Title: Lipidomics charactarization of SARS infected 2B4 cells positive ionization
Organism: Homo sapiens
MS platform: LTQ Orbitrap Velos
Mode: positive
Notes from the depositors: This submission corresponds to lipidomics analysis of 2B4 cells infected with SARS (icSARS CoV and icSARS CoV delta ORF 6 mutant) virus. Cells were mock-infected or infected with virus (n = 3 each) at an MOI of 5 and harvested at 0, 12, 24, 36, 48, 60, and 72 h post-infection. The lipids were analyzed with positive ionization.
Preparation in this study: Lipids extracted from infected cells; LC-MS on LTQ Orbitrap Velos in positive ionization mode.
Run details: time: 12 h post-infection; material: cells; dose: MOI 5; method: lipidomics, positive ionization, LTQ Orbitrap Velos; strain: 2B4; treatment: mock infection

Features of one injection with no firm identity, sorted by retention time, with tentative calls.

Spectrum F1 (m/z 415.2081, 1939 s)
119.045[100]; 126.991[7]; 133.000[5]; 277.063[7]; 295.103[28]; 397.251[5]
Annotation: Tentative composition C24H31O6+. Another ion of the same compound would help confirm this. Some main peaks are unassigned, so the spectrum may be mixed.

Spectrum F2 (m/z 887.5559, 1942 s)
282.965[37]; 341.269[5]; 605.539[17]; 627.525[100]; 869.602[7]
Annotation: C45H85NaO13P+; most likely C45H85O13P as [M+Na]+. No structure assigned. A better scan would help confirm this. Estimated probability 0.91.
Peaks: m/z 627.525 C39H72NaO4+

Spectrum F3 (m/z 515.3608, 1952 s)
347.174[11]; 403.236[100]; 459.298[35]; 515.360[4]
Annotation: [M+H]+ of C32H51O3P; a weak lead is Irgafos 38, CCOP(Oc1c(C)cc(C(C)(C)C)cc1C(C)(C)C)Oc1c(C)cc(C(C)(C)C)cc1C(C)(C)C or something close to it. Estimated probability 0.52.
Candidates for C32H51O3P [M+H]+, with the chance of each: Irgafos 38, CCOP(Oc1c(C)cc(C(C)(C)C)cc1C(C)(C)C)Oc1c(C)cc(C(C)(C)C)cc1C(C)(C)C: 0.21; CCCCOP(Oc1ccc(C(C)(C)C)cc1C(C)(C)C)Oc1ccc(C(C)(C)C)cc1C(C)(C)C (in silico): 0.07; tert-butyl bis(2,4-ditert-butylphenyl) phosphite, CC(C)(C)OP(Oc1ccc(C(C)(C)C)cc1C(C)(C)C)Oc1ccc(C(C)(C)C)cc1C(C)(C)C: 0.07; none of these: 0.65
Peaks: m/z 347.174 C20H28O3P+; m/z 403.236 C24H36O3P+; m/z 459.298 C28H44O3P+ loss of C4H8; m/z 515.360 C32H52O3P+ (precursor)
